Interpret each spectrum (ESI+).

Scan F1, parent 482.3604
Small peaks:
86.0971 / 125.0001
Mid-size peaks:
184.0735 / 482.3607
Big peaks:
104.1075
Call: Likely the lipid LPC O-16:0 (C24H52NO6P, [M+H]+). Elutes at 6.0 min.
Annotated peaks: 86.0971 C5H12N+ | 104.1075 C5H14NO+ | 125.0001 C2H6O4P+ | 184.0735 C5H15NO4P+ | 482.3607 C24H53NO6P+ (precursor)

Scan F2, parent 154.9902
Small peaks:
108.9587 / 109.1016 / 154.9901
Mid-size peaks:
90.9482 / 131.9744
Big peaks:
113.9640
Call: Probably not a sample metabolite as such: iron adduct ion, FeC4H7N2O+. Elutes at 6.1 min.

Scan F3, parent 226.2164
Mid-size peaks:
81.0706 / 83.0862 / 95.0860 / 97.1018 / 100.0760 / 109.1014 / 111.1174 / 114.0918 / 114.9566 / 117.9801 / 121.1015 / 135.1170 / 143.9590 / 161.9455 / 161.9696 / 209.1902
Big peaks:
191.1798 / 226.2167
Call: A weak lead: FA 14:1 amide, C14H27NO, [M+H]+. Elutes at 6.1 min.
Annotated peaks: 81.0706 C6H9+ | 83.0862 C6H11+ | 95.0860 C7H11+ | 97.1018 C7H13+ | 100.0760 C5H10NO+ | 109.1014 C8H13+ | 111.1174 C8H15+ | 114.0918 C6H12NO+ | 191.1798 C14H23+ (loss of H2O + NH3) | 209.1902 C14H25O+ (loss of NH3) | 226.2167 C14H28NO+ (precursor)

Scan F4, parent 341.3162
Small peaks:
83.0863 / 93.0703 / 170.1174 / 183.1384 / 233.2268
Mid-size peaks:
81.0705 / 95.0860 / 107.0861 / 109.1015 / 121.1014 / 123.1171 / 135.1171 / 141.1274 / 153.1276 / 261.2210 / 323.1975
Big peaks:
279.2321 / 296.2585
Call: Neutral losses: C2H7N to 296.2585. Low-mass fragments fit 153.1276 C10H17O+, 141.1274 C9H17O+, 135.1171 C10H15+, 123.1171 C9H15+, 109.1015 C8H13+, 107.0861 C8H11+, 95.0860 C7H11+, 93.0703 C7H9+, 83.0863 C6H11+, 81.0705 C6H9+. Tentative formulas, best first: C20H41N2O2+ (72% of fragment height). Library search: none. Elutes at 6.1 min.

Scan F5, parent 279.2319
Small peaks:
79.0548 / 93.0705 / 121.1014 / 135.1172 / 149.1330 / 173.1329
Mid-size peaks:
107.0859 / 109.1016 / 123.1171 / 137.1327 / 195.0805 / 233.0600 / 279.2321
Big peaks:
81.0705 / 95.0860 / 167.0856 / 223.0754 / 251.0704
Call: Ion formula C18H31O2+; adduct and structure open. Elutes at 6.2 min.

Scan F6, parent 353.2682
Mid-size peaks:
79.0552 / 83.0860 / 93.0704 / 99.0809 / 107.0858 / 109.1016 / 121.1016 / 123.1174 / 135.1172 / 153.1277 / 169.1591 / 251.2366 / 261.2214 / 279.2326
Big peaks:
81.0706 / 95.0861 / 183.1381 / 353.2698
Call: A weak lead: MG 18:2;O, C21H38O5, [M+H-H2O]+. Elutes at 6.2 min.
Annotated peaks: 79.0552 C6H7+ | 81.0706 C6H9+ | 83.0860 C6H11+ | 93.0704 C7H9+ | 95.0861 C7H11+ | 99.0809 C6H11O+ | 107.0858 C8H11+ | 109.1016 C8H13+ | 123.1174 C9H15+ | 135.1172 C10H15+ | 153.1277 C10H17O+ | 169.1591 C11H21O+ | 183.1381 C11H19O2+ | 261.2214 C18H29O+ (loss of C3H8O3) | 279.2326 C18H31O2+ (loss of C3H6O2) | 353.2698 C21H37O4+ (precursor)

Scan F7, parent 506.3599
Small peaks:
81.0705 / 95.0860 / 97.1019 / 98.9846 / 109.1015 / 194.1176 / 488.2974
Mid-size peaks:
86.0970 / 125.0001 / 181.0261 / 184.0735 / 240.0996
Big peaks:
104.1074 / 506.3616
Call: A weak lead: LPC O-18:2, C26H52NO6P, [M+H]+. Elutes at 6.2 min.
Annotated peaks: 86.0970 C5H12N+ | 104.1074 C5H14NO+ | 125.0001 C2H6O4P+ | 181.0261 C5H10O5P+ | 184.0735 C5H15NO4P+ | 240.0996 C8H19NO5P+ | 506.3616 C26H53NO6P+ (precursor)

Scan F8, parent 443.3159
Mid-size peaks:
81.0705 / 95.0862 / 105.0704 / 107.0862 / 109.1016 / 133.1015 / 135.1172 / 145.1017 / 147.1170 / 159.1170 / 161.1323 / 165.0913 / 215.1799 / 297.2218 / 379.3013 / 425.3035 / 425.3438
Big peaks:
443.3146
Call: Tentative composition C28H43O4+. Elutes at 6.3 min.
Annotated peaks: 81.0705 C6H9+ | 95.0862 C7H11+ | 105.0704 C8H9+ | 107.0862 C8H11+ | 109.1016 C8H13+ | 135.1172 C10H15+ | 145.1017 C11H13+ | 147.1170 C11H15+ | 159.1170 C12H15+ | 161.1323 C12H17+ | 165.0913 C10H13O2+ | 215.1799 C16H23+ | 297.2218 C21H29O+ | 379.3013 C27H39O+ (loss of CH2O2 + H2O) | 443.3146 C28H43O4+ (precursor)

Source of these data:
Sample origin: Mus musculus
Acquired on: Q Exactive
Treatment: iron-supplemented diet (0.6% Fe)
Method: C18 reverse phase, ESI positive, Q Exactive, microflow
Material: feces
Extract: methanol-water (4:1)
Time: day 75
Diet phase: returned to normal diet
Health: healthy
Data set: 09182020 Mouse diet study microflow
Accession: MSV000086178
